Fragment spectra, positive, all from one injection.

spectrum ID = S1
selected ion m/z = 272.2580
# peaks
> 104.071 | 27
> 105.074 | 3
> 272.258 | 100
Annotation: The ion is C16H34NO2+. Estimated probability 1.00. Observed at 6.8 min.
Structure candidates for C16H33NO2 [M+H]+, most likely first: 2-(Dodecyldimethylammonio)acetate, CCCCCCCCCCCC[N+](C)(C)CC(=O)[O-] (30%); other (70%)
Peaks: 272.258: C16H34NO2+ (precursor); 104.071: C4H10NO2+

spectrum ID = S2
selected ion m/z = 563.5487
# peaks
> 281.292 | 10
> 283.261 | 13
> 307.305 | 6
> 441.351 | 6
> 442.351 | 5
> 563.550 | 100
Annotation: Ion formula probably C36H71N2O2+. This scan alone may not settle the call. Estimated probability 0.70. Observed at 12.2 min.
Structure candidates for C36H70N2O2 [M+H]+, most likely first: N-octadecanoyliminooctadecanamide, CCCCCCCCCCCCCCCCCC(=O)N=NC(=O)CCCCCCCCCCCCCCCCC (9%); 16-[4-(16-oxohexadecyl)piperazin-1-yl]hexadecanal, O=CCCCCCCCCCCCCCCCN1CCN(CCCCCCCCCCCCCCCC=O)CC1 (4%); other (87%)
Peaks: 563.550: C36H71N2O2+ (precursor); 283.261: C18H35O2+; 281.292: C18H37N2+

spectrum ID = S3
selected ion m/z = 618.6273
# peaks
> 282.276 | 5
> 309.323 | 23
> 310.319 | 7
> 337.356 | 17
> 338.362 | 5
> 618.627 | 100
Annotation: Ion formula probably C40H80N3O+. Estimated probability 0.78. Observed at 13.3 min.
Structure candidates, most likely first: CCCCCCCCCCCCCCCCCC(=O)NCCN1CCN=C1CCCCCCCCCCCCCCCCC as [M+H]+ (9%); CCCCCCCCCCCCCCCCCC(=O)NCC[N+]1(C)CCN=C1CCCCCCCCCCCCCCCC as [M]+ (in silico) (7%); other (84%)
Peaks: 618.627: C40H80N3O+ (precursor); 337.356: C22H45N2+; 310.319: C19H40N3+; 309.323: C20H41N2+; 282.276: C18H36NO+

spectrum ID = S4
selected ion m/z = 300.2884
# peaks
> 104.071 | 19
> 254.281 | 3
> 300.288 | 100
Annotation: The ion is C18H38NO2+. Estimated probability 0.99. Observed at 7.6 min.
Peaks: 300.288: C18H38NO2+ (precursor); 254.281: C17H36N+; 104.071: C4H10NO2+

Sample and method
Species named by the depositors: Homo sapiens
MS platform: maXis
Material: child mattress dust
Health: asthma
Title: Mattress Dust
MassIVE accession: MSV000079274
